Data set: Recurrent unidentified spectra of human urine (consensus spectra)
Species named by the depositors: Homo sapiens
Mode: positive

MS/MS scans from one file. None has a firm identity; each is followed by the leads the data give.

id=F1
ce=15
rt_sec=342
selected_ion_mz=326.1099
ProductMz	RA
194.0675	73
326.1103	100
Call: Best ion formula, uncertain: C12H16N5O6+.
Fragment ions: 194.0675 C7H8N5O2+; 326.1103 C12H16N5O6+ (precursor)

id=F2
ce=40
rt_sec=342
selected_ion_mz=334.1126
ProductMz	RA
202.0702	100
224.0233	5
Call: Best ion formula, uncertain: C12H17N5NaO5+. Another ion of the same compound would help confirm this.
Fragment ions: 202.0702 C7H9N5NaO+

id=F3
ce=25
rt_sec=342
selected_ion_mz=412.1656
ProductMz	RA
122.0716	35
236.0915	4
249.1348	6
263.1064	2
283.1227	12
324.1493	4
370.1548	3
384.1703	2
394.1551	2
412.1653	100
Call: Best ion formula, uncertain: C17H26N5O5S+.
Chance of each structure for C17H25N5O5S [M+H]+: CC(=O)NC(CSC(CCO)=C(C)N(C=O)Cc1cnc(C)nc1N)C(=O)O (in silico) (0.14); something else (0.86)
Fragment ions: 122.0716 C6H8N3+; 236.0915 C12H14NO4+; 249.1348 C12H17N4O2+; 263.1064 C10H19N2O4S+; 283.1227 C12H19N4O2S+; 324.1493 C14H22N5O2S+ (loss of C3H4O3); 370.1548 C15H24N5O4S+ (loss of C2H2O); 384.1703 C16H26N5O4S+ (loss of CO); 394.1551 C17H24N5O4S+ (loss of H2O); 412.1653 C17H26N5O5S+ (precursor)

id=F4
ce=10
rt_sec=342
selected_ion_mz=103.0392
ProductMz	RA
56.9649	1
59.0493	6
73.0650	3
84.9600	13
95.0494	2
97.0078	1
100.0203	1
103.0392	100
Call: Likely formula C4H6O3 ([M+H]+, ion C4H7O3+).

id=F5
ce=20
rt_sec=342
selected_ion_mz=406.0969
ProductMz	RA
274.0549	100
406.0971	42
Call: [M+Na]+ of C14H17N5O8; best candidate, uncertain: S-N6-succinyladenosine, O=C(O)CC(Nc1ncnc2c1ncn2C1OC(CO)C(O)C1O)C(=O)O. Class: Purine nucleosides.
Chance of each structure for C14H17N5O8 [M+Na]+: S-N6-succinyladenosine, O=C(O)CC(Nc1ncnc2c1ncn2C1OC(CO)C(O)C1O)C(=O)O (0.67); something else (0.33)
Fragment ions: 274.0549 C9H9N5NaO4+; 406.0971 C14H17N5NaO8+ (precursor)

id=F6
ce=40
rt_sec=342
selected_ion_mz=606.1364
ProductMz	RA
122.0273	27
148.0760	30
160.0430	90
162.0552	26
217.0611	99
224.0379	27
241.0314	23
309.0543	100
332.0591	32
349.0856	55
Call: Likely formula C22H31N5O9S3 ([M+H]+, ion C22H32N5O9S3+). Class: Carboxylic acids and derivatives. A better scan would help confirm this.
Chance of each structure for C22H31N5O9S3 [M+H]+: CC1(C)SC(C(NC(=O)C(N)c2ccc(O)cc2)C(=O)NC(CSSCC(N)C(=O)O)C(=O)O)NC1C(=O)O (in silico) (0.17); something else (0.83)
Fragment ions: 122.0273 C3H8NO2S+; 148.0760 C9H10NO+; 160.0430 C6H10NO2S+; 162.0552 C9H8NO2+; 224.0379 C10H10NO3S+

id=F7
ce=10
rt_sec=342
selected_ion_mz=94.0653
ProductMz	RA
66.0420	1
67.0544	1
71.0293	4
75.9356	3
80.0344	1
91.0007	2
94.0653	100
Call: Composition C6H8N+; not identified further.

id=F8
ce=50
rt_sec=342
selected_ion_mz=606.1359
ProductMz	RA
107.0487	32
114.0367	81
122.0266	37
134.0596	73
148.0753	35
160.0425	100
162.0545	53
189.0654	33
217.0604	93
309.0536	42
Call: Likely formula C22H31N5O9S3 ([M+H]+, ion C22H32N5O9S3+). Class: Carboxylic acids and derivatives. A better scan would help confirm this.
Chance of each structure for C22H31N5O9S3 [M+H]+: CC1(C)SC(C(NC(=O)C(N)c2ccc(O)cc2)C(=O)NC(CSSCC(N)C(=O)O)C(=O)O)NC1C(=O)O (in silico) (0.17); something else (0.83)
Fragment ions: 107.0487 C7H7O+; 114.0367 C5H8NS+; 122.0266 C3H8NO2S+; 134.0596 C8H8NO+; 148.0753 C9H10NO+; 160.0425 C6H10NO2S+; 162.0545 C9H8NO2+; 189.0654 C10H9N2O2+

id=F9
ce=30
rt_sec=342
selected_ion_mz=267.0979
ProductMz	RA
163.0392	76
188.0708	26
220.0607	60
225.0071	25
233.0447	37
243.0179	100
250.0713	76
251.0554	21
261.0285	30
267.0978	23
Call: Best ion formula, uncertain: C12H15N2O5+.
Fragment ions: 163.0392 C9H7O3+; 188.0708 C11H10NO2+ (loss of CH5NO3); 220.0607 C11H10NO4+ (loss of CH5NO); 250.0713 C12H12NO5+ (loss of NH3); 267.0978 C12H15N2O5+ (precursor)

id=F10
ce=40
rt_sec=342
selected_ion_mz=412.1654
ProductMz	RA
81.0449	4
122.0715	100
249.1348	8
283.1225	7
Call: Best ion formula, uncertain: C17H26N5O5S+.
Chance of each structure for C17H25N5O5S [M+H]+: CC(=O)NC(CSC(CCO)=C(C)N(C=O)Cc1cnc(C)nc1N)C(=O)O (in silico) (0.14); something else (0.86)
Fragment ions: 81.0449 C4H5N2+; 122.0715 C6H8N3+; 249.1348 C12H17N4O2+; 283.1225 C12H19N4O2S+

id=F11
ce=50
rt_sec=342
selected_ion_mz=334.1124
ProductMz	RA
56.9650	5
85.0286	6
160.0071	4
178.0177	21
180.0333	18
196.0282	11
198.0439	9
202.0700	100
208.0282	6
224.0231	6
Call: Best ion formula, uncertain: C12H17N5NaO5+. Another ion of the same compound would help confirm this.
Fragment ions: 85.0286 C4H5O2+; 202.0700 C7H9N5NaO+

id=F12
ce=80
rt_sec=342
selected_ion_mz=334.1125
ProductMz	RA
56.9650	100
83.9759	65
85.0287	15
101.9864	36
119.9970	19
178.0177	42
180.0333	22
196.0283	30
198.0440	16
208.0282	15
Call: Best ion formula, uncertain: C12H17N5NaO5+. Another ion of the same compound would help confirm this. Some main peaks are unassigned, so the spectrum may be mixed.

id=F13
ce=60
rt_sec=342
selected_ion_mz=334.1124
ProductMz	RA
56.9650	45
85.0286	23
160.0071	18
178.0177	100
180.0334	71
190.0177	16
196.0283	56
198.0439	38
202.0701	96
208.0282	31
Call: Best ion formula, uncertain: C12H17N5NaO5+. Another ion of the same compound would help confirm this.

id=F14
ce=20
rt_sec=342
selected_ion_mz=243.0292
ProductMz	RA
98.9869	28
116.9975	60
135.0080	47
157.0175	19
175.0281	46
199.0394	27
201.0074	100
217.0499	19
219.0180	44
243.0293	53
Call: Likely calcium adduct ion: CaC7H11N2O5+.

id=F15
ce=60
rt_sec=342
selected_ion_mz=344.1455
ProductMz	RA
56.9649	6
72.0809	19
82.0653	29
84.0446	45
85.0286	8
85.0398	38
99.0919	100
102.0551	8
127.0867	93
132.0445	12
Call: Ranked ion formulas (unconfirmed): C14H22N3O7+ 0.72. The first would be C14H21N3O7 as [M+H]+. Assuming C14H22N3O7+: assigned ions: 132.0445 C8H6NO+, 127.0867 C6H11N2O+, 102.0551 C4H8NO2+, 99.0919 C5H11N2+, 85.0398 C3H5N2O+, 85.0286 C4H5O2+, 84.0446 C4H6NO+, 82.0653 C5H8N+, 72.0809 C4H10N+. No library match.

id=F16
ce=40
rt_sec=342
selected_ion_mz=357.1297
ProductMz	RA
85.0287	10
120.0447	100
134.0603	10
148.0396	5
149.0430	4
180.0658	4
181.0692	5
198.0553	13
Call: Likely formula C15H20N2O8 ([M+H]+, ion C15H21N2O8+). Class: Carboxylic acids and derivatives.
Chance of each structure for C15H20N2O8 [M+H]+: O=C(O)CNC(=O)c1ccccc1NC1OC(CO)C(O)C(O)C1O (in silico) (0.13); O=C(O)CNC(=O)c1ccc(NC2OC(CO)C(O)C(O)C2O)cc1 (in silico) (0.03); something else (0.84)
Fragment ions: 85.0287 C4H5O2+; 120.0447 C7H6NO+; 134.0603 C8H8NO+; 148.0396 C8H6NO2+; 180.0658 C9H10NO3+; 198.0553 C12H8NO2+

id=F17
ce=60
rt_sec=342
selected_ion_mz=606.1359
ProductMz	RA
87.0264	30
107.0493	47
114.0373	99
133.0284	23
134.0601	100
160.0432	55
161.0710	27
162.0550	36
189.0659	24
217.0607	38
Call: Composition C22H32N5O9S3+; not identified further. A better scan would help confirm this.
Fragment ions: 87.0264 C4H7S+; 107.0493 C7H7O+; 114.0373 C5H8NS+; 133.0284 C8H5O2+; 134.0601 C8H8NO+; 160.0432 C6H10NO2S+; 161.0710 C9H9N2O+; 162.0550 C9H8NO2+; 189.0659 C10H9N2O2+

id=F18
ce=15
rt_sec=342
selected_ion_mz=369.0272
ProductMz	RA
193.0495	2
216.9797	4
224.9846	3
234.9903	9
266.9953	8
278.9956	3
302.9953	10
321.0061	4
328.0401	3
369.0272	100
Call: No formula scored well. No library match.

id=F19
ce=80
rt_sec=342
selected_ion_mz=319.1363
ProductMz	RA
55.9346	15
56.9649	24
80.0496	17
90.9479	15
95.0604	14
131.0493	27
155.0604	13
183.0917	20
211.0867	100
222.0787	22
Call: Low-mass fragments fit 95.0604 C5H7N2+, 80.0496 C5H6N+. No formula scored well. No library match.

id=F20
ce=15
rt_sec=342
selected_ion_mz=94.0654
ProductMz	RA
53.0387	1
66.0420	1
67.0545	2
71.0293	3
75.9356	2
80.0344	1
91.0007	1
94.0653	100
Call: Composition C6H8N+; not identified further.

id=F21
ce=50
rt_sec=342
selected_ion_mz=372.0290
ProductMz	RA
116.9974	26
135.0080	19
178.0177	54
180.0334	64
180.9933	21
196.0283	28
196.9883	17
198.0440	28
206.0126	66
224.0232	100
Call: Likely calcium adduct ion: CaC18H13O5Na+.

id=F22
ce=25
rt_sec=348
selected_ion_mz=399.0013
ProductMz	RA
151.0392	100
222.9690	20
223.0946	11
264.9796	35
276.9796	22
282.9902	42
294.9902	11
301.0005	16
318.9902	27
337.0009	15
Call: Likely calcium adduct ion: CaC11H16O11Cl+.

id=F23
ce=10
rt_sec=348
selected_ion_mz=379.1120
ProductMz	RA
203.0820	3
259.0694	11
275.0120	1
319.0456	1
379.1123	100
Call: Likely formula C15H20N2O8 ([M+Na]+, ion C15H20N2NaO8+). A better scan would help confirm this.
Fragment ions: 203.0820 C11H11N2O2+; 259.0694 C11H12N2NaO4+; 379.1123 C15H20N2NaO8+ (precursor)

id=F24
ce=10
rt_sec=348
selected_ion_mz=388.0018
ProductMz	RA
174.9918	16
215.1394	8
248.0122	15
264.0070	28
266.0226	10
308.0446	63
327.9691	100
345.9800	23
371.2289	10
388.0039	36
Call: Likely iron adduct ion: FeC18H10N3O4+. A better scan would help confirm this.

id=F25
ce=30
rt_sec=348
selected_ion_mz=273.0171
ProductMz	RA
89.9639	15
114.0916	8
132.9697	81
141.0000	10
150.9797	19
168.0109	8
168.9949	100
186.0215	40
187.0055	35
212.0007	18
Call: Likely iron adduct ion: FeC8H13N2O5+.

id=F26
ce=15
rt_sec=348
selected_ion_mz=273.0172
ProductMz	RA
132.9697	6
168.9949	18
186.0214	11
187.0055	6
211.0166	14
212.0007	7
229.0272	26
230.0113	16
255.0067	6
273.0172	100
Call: Likely iron adduct ion: FeC8H13N2O5+.

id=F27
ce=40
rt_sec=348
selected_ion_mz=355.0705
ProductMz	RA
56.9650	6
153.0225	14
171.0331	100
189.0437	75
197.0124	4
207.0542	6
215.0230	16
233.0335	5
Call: Likely metal adduct ion.

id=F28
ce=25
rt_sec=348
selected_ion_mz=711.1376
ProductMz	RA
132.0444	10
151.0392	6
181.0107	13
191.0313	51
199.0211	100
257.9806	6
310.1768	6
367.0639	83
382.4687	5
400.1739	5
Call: Best ion formula, uncertain: C28H32NaO20+.
Fragment ions: 151.0392 C8H7O3+; 181.0107 C6H6NaO5+; 191.0313 C8H8NaO4+; 199.0211 C6H8NaO6+; 367.0639 C14H16NaO10+

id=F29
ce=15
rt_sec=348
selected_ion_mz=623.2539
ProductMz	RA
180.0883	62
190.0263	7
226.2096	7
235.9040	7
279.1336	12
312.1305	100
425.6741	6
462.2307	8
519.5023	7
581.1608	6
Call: Composition C24H35N10O10+; not identified further. A better scan would help confirm this.
Fragment ions: 180.0883 C7H10N5O+; 279.1336 C14H19N2O4+; 312.1305 C12H18N5O5+

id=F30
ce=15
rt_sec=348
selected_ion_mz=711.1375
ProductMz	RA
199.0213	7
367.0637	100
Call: Best ion formula, uncertain: C28H32NaO20+. A better scan would help confirm this.
Fragment ions: 199.0213 C6H8NaO6+; 367.0637 C14H16NaO10+

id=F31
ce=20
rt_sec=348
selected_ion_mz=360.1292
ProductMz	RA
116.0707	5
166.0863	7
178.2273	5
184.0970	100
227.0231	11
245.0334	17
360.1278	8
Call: Likely formula C15H21NO9 ([M+H]+, ion C15H22NO9+).
Fragment ions: 116.0707 C5H10NO2+; 166.0863 C9H12NO2+; 184.0970 C9H14NO3+; 360.1278 C15H22NO9+ (precursor)

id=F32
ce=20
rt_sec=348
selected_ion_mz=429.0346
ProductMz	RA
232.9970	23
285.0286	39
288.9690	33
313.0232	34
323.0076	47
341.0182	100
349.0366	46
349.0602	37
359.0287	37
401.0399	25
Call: Likely metal adduct ion. A better scan would help confirm this.

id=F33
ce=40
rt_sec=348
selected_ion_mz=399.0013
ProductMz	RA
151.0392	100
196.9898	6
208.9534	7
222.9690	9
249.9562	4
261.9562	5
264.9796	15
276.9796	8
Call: Ranked ion formulas (unconfirmed): C10H12ClN4O9S+ 0.26. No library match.

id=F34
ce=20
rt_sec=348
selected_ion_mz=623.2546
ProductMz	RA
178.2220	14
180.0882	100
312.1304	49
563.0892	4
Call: Composition C24H35N10O10+; not identified further. A better scan would help confirm this.
Chance of each structure for C12H17N5O5 [2M+H]+: N2,N2-Dimethylguanosine, CN(C)c1nc2c(ncn2C2OC(CO)C(O)C2O)c(=O)[nH]1 (0.27); something else (0.73)
Fragment ions: 180.0882 C7H10N5O+
